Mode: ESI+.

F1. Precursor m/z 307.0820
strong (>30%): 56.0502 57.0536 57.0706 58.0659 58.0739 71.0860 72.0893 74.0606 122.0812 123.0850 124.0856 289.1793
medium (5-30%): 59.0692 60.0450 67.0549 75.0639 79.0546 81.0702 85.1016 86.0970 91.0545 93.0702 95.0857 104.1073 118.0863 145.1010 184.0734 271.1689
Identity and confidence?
Ion formula probably C16H11N4O3+. The call may need more than this one scan. It comes off at 5.5 min.

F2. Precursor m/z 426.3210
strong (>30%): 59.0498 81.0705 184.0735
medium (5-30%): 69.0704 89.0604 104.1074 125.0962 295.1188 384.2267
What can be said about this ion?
Low-mass fragments fit 104.1074 C5H14NO+, 89.0604 C4H9O2+, 81.0705 C6H9+, 69.0704 C5H9+, 59.0498 C3H7O+. It comes off at 5.5 min.

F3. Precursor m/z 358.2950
strong (>30%): 55.0549 [C4H7+] 67.0548 [C5H7+] 79.0547 [C6H7+] 81.0703 [C6H9+] 82.0737 83.0860 [C6H11+] 93.0702 [C7H9+] 95.0859 [C7H11+] 96.0892 105.0701 [C8H9+] 107.0857 [C8H11+] 108.0890 109.1013 [C8H13+] 119.0855 [C9H11+] 121.1012 [C9H13+] 133.1011 [C10H13+] 134.1044 135.1168 [C10H15+] 136.1201 147.1167 [C11H15+] 148.1201 161.1323 [C12H17+] 162.1356 202.1668 216.1826 276.2031
medium (5-30%): 106.0734 122.1045
Which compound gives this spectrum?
Ion formula probably C20H40NO4+. This scan alone may not settle the call. It comes off at 5.5 min.

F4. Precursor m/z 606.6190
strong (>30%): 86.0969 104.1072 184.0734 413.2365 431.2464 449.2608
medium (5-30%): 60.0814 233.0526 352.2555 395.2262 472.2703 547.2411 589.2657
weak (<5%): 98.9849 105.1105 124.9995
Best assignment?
Low-mass fragments fit 104.1072 C5H14NO+, 86.0969 C5H12N+, 60.0814 C3H10N+. It comes off at 5.5 min.

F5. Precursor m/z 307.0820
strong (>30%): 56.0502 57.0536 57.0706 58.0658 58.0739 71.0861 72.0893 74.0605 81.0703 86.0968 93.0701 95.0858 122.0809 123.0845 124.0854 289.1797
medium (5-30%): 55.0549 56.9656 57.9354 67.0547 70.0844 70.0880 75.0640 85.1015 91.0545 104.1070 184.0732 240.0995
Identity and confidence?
Ion formula probably C16H11N4O3+. The call may need more than this one scan. It comes off at 5.5 min.

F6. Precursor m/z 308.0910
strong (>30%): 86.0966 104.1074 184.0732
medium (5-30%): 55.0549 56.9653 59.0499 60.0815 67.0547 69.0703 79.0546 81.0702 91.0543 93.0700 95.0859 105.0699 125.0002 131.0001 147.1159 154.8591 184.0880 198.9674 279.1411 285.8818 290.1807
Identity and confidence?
Low-mass fragments fit 105.0699 C8H9+, 104.1074 C5H14NO+, 95.0859 C7H11+, 93.0700 C7H9+, 91.0543 C7H7+, 86.0966 C5H12N+, 81.0702 C6H9+, 79.0546 C6H7+, 69.0703 C5H9+, 67.0547 C5H7+, 60.0815 C3H10N+, 59.0499 C3H7O+, 55.0549 C4H7+. It comes off at 5.5 min.

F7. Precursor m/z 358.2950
strong (>30%): 55.0549 [C4H7+] 67.0548 [C5H7+] 81.0703 [C6H9+] 83.0860 [C6H11+] 85.0290 [C4H5O2+] 93.0701 [C7H9+] 95.0859 [C7H11+] 105.0701 [C8H9+] 107.0858 [C8H11+] 108.0892 109.1014 [C8H13+] 119.0859 [C9H11+] 121.1012 [C9H13+] 133.1012 [C10H13+] 135.1166 [C10H15+] 147.1173 [C11H15+] 161.1328 [C12H17+] 202.1674 216.1830
medium (5-30%): 79.0549 [C6H7+] 82.0737 91.0544 [C7H7+] 120.0888 122.1046 136.1201 148.1200 149.1322 [C11H17+] 162.1357
Best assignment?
Ion formula probably C20H40NO4+. This scan alone may not settle the call. It comes off at 5.6 min.

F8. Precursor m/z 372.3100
strong (>30%): 355.2625
medium (5-30%): 55.0550 [C4H7+] 67.0549 [C5H7+] 71.0498 [C4H7O+] 79.0548 [C6H7+] 81.0703 [C6H9+] 91.0547 [C7H7+] 93.0702 [C7H9+] 95.0855 [C7H11+] 99.0441 [C5H7O2+] 105.0701 [C8H9+] 107.0858 [C8H11+] 119.0853 [C9H11+] 121.1011 [C9H13+] 133.1011 [C10H13+] 137.0458 145.1012 [C11H13+] 157.1011 [C12H13+] 159.1166 [C12H15+] 173.1325 [C13H17+] 183.1163 [C14H15+] 213.1634 239.1796 245.1529
weak (<5%): 69.0705 [C5H9+] 117.0699 [C9H9+] 131.0856 [C10H11+] 185.1323 [C14H17+]
What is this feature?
Ion formula probably C21H42NO4+. This scan alone may not settle the call. It comes off at 5.6 min.

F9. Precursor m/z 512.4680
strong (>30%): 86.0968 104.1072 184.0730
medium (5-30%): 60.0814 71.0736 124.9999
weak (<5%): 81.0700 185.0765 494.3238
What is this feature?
Low-mass fragments fit 104.1072 C5H14NO+, 86.0968 C5H12N+, 60.0814 C3H10N+. It comes off at 5.6 min.

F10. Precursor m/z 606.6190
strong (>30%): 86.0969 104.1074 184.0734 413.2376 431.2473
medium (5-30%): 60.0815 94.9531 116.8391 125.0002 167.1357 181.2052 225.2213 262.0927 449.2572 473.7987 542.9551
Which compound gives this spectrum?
Low-mass fragments fit 104.1074 C5H14NO+, 86.0969 C5H12N+, 60.0815 C3H10N+. It comes off at 5.6 min.

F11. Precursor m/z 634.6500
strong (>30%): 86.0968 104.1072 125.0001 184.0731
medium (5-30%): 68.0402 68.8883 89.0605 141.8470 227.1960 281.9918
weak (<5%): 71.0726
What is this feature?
Low-mass fragments fit 104.1072 C5H14NO+, 89.0605 C4H9O2+, 86.0968 C5H12N+. It comes off at 5.6 min.

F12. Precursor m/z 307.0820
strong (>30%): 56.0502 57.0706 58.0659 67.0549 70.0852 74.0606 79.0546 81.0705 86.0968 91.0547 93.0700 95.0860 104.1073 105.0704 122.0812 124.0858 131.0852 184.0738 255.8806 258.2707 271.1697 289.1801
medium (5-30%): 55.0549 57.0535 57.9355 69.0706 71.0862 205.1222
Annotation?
Low-mass fragments fit 122.0812 C4H12NO3+, 105.0704 C8H9+, 104.1073 C5H14NO+, 95.0860 C7H11+, 93.0700 C7H9+, 91.0547 C7H7+, 86.0968 C5H12N+, 81.0705 C6H9+, 79.0546 C6H7+, 74.0606 C3H8NO+, 69.0706 C5H9+, 67.0549 C5H7+, 58.0659 C3H8N+, 57.0706 C4H9+, 56.0502 C3H6N+, 55.0549 C4H7+. It comes off at 5.6 min.

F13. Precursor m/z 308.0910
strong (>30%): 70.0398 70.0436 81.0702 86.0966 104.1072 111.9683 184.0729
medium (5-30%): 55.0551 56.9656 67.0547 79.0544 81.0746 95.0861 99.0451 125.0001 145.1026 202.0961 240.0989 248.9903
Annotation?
Low-mass fragments fit 145.1026 C11H13+, 104.1072 C5H14NO+, 95.0861 C7H11+, 86.0966 C5H12N+, 81.0702 C6H9+, 79.0544 C6H7+, 67.0547 C5H7+, 55.0551 C4H7+. It comes off at 5.6 min.

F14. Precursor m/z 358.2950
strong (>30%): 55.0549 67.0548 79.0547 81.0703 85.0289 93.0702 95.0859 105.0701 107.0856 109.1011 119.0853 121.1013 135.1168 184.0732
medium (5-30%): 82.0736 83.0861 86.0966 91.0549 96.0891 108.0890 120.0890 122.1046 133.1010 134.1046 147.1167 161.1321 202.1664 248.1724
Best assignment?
Ranked ion formulas (unconfirmed): C20H40NO4+ (90% of fragment height). If C20H40NO4+: fragment formulas: 161.1321 C12H17+, 147.1167 C11H15+, 135.1168 C10H15+, 133.1010 C10H13+, 121.1013 C9H13+, 119.0853 C9H11+, 109.1011 C8H13+, 107.0856 C8H11+, 105.0701 C8H9+, 95.0859 C7H11+, 93.0702 C7H9+, 91.0549 C7H7+, 86.0966 C5H12N+, 85.0289 C4H5O2+, 83.0861 C6H11+, 81.0703 C6H9+, 79.0547 C6H7+, 67.0548 C5H7+, 55.0549 C4H7+. It comes off at 5.6 min.

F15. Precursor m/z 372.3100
strong (>30%): 81.0703 [C6H9+] 355.2623
medium (5-30%): 55.0549 [C4H7+] 67.0548 [C5H7+] 69.0705 [C5H9+] 79.0547 [C6H7+] 91.0546 [C7H7+] 93.0703 [C7H9+] 95.0857 [C7H11+] 99.0439 [C5H7O2+] 105.0701 [C8H9+] 107.0855 [C8H11+] 109.1014 [C8H13+] 119.0855 [C9H11+] 121.1008 [C9H13+] 131.0852 [C10H11+] 133.1006 [C10H13+] 137.0454 145.1009 [C11H13+] 157.1007 [C12H13+] 159.1166 [C12H15+] 183.1164 [C14H15+] 184.0718 185.1324 [C14H17+] 199.1490 [C15H19+] 213.1631 239.1801 319.2436
What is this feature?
Ion formula probably C21H42NO4+. This scan alone may not settle the call. It comes off at 5.6 min.

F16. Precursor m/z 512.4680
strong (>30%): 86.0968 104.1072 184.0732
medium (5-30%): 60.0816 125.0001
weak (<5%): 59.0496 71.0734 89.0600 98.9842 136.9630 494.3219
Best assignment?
Low-mass fragments fit 104.1072 C5H14NO+, 86.0968 C5H12N+, 60.0816 C3H10N+. It comes off at 5.6 min.

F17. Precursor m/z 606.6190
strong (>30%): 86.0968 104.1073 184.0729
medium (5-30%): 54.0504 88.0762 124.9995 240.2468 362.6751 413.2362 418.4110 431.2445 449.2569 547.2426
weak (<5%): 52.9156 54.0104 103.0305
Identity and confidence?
Low-mass fragments fit 104.1073 C5H14NO+, 88.0762 C4H10NO+, 86.0968 C5H12N+. It comes off at 5.6 min.

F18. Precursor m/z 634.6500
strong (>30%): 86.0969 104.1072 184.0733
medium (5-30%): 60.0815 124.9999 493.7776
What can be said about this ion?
Low-mass fragments fit 104.1072 C5H14NO+, 86.0969 C5H12N+, 60.0815 C3H10N+. It comes off at 5.6 min.

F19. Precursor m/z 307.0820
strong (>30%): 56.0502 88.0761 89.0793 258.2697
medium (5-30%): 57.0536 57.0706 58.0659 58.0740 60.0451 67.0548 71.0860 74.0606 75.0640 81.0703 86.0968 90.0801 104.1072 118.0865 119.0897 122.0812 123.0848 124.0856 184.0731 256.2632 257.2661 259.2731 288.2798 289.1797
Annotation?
Ion formula probably C16H11N4O3+. The call may need more than this one scan. It comes off at 5.6 min.

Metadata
Organism: Papio
Mass spectrometer: Q Exactive
Preparation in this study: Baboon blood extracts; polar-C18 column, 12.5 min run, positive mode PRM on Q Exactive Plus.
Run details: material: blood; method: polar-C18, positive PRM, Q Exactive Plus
Dataset: Massive UTEP BB Pos PRM 04192019
MassIVE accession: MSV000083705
